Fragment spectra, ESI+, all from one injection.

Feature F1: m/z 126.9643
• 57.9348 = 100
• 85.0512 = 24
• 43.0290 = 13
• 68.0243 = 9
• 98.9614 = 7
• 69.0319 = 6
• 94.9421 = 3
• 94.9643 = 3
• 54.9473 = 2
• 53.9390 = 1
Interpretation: Reads as inorganic or metal-containing ion. (p = 0.80).

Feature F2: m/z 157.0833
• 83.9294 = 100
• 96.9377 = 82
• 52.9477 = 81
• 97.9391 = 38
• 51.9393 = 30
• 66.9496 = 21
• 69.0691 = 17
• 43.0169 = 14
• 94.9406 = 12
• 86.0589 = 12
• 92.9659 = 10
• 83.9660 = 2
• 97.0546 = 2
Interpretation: Reads as inorganic or metal-containing ion. (p = 0.80).

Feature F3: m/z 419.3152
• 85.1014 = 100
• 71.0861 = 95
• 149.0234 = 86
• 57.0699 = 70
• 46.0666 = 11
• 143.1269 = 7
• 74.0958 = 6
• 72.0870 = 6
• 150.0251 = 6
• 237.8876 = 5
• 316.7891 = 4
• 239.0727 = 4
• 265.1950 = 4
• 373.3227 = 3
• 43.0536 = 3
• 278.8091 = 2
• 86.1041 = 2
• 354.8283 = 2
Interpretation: Low-mass fragments fit 85.1014 C6H13+, 74.0958 C4H12N+, 71.0861 C5H11+, 57.0699 C4H9+.

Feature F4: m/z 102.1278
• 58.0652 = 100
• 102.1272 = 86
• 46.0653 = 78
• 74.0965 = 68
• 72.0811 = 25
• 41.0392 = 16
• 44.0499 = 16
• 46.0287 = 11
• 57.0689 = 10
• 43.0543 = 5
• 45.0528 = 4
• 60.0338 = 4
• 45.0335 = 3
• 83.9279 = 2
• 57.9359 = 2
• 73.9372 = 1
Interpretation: Likely Triethylamine, CCN(CC)CC (C6H15N, [M+H]+). Likely class: Organonitrogen compounds. (p = 0.80).
Chance of each structure for C6H15N [M+H]+: Triethylamine, CCN(CC)CC, p=80% | something else, p=20%
Peak assignments: 41.0392 = C3H5+ (C3H11N lost) | 43.0543 = C3H7+ (C3H9N lost) | 44.0499 = C2H6N+ (C4H10 lost) | 46.0653 = C2H8N+ (C4H8 lost) | 57.0689 = C4H9+ (C2H7N lost) | 58.0652 = C3H8N+ (C3H8 lost) | 72.0811 = C4H10N+ (C2H6 lost) | 74.0965 = C4H12N+ (C2H4 lost) | 102.1272 = precursor

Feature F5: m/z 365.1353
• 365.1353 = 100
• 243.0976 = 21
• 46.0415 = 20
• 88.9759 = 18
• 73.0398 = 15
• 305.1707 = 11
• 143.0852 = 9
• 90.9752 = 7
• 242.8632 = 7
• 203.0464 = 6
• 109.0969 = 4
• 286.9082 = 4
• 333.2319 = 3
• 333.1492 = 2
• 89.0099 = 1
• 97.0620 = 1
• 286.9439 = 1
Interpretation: Best ion formula, uncertain: C20H22NaO5+.

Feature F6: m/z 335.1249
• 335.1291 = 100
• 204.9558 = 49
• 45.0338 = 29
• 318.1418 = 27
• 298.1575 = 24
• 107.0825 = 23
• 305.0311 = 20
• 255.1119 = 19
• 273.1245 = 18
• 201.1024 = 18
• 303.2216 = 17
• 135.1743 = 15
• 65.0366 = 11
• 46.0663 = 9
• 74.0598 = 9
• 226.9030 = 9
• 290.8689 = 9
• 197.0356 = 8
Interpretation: Low-mass fragments fit 74.0598 C3H8NO+, 45.0338 C2H5O+.

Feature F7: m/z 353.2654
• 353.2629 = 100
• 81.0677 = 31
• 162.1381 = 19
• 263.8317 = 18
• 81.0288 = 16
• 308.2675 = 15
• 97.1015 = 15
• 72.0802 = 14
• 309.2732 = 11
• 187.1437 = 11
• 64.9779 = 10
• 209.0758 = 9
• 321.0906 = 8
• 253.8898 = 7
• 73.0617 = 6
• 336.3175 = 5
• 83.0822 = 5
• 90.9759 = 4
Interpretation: Low-mass fragments fit 97.1015 C7H13+, 72.0802 C4H10N+.

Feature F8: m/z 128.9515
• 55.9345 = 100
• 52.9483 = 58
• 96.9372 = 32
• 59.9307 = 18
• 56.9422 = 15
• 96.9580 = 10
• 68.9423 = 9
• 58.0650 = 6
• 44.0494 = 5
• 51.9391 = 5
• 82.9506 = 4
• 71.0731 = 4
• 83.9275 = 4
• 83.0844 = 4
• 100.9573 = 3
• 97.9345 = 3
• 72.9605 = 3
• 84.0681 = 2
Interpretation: Reads as inorganic or metal-containing ion. (p = 0.80).

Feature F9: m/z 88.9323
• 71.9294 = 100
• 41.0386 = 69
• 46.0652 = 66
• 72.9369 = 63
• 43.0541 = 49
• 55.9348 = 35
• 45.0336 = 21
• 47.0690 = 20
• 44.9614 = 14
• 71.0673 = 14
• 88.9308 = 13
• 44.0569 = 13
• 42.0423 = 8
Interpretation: Likely iron adduct ion: FeHO2+. (p = 0.97).

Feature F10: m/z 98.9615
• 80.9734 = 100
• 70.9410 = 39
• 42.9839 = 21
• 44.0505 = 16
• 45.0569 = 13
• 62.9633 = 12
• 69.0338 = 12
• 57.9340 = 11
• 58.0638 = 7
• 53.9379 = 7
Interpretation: Reads as inorganic or metal-containing ion. (p = 0.80).

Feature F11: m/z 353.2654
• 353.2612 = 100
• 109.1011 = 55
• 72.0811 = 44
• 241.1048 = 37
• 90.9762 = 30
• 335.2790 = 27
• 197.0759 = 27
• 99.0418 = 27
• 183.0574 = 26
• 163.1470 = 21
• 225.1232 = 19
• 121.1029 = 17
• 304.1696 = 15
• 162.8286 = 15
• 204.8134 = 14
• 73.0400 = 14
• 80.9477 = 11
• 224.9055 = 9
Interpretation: Low-mass fragments fit 163.1470 C12H19+, 109.1011 C8H13+, 73.0400 C2H5N2O+, 72.0811 C4H10N+.

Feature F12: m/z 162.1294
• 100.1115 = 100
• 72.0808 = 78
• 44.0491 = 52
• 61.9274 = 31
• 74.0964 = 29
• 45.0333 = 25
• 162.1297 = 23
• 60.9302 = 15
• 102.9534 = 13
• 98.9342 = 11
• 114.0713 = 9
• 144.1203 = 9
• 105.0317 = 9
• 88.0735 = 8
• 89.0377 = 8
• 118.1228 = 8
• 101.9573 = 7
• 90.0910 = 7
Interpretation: Low-mass fragments fit 100.1115 C6H14N+, 74.0964 C4H12N+, 72.0808 C4H10N+, 44.0491 C2H6N+.

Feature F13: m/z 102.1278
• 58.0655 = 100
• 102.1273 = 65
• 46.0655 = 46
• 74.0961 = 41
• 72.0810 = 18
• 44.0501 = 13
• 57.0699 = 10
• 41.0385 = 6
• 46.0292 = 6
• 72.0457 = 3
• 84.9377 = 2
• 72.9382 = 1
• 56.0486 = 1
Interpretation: Likely Triethylamine, CCN(CC)CC (C6H15N, [M+H]+). Likely class: Organonitrogen compounds. (p = 0.80).
Chance of each structure for C6H15N [M+H]+: Triethylamine, CCN(CC)CC, p=80% | something else, p=20%
Peak assignments: 41.0385 = C3H5+ (C3H11N lost) | 44.0501 = C2H6N+ (C4H10 lost) | 46.0655 = C2H8N+ (C4H8 lost) | 57.0699 = C4H9+ (C2H7N lost) | 58.0655 = C3H8N+ (C3H8 lost) | 72.0810 = C4H10N+ (C2H6 lost) | 74.0961 = C4H12N+ (C2H4 lost) | 102.1273 = precursor

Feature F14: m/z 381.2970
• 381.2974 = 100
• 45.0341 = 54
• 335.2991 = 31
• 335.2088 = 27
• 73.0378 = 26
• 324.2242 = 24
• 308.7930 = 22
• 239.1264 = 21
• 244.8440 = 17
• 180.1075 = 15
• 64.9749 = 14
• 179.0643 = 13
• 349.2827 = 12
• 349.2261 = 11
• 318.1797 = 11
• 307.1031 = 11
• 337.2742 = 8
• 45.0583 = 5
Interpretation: Low-mass fragments fit 45.0341 C2H5O+.

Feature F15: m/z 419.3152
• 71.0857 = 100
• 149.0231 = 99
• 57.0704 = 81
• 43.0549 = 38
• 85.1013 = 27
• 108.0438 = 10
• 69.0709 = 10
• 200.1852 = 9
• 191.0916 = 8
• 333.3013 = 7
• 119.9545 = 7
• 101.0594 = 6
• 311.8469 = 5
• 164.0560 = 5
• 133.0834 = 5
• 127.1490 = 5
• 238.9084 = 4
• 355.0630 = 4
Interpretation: [M+H]+ of C26H42O4; a weak lead is Diisononyl phthalate, CC(C)CCCCCCOC(=O)c1ccccc1C(=O)OCCCCCCC(C)C or something close to it. Likely class: Benzene and substituted derivatives. (p = 0.68).
Chance of each structure for C26H42O4 [M+H]+: Diisononyl phthalate, CC(C)CCCCCCOC(=O)c1ccccc1C(=O)OCCCCCCC(C)C, p=68% | Bis(3,5,5-trimethylhexyl) phthalate, CC(CCOC(=O)c1ccccc1C(=O)OCCC(C)CC(C)(C)C)CC(C)(C)C, p=8% | something else, p=24%
Peak assignments: 43.0549 = C3H7+ | 57.0704 = C4H9+ | 71.0857 = C5H11+ | 85.1013 = C6H13+ | 101.0594 = C5H9O2+ | 149.0231 = C8H5O3+

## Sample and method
Species: Homo sapiens
Mass spectrometer: 6545 Q-TOF LC/MS
Dataset: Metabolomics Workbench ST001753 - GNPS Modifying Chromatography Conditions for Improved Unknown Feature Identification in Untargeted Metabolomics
Tags: GNPS
Accession: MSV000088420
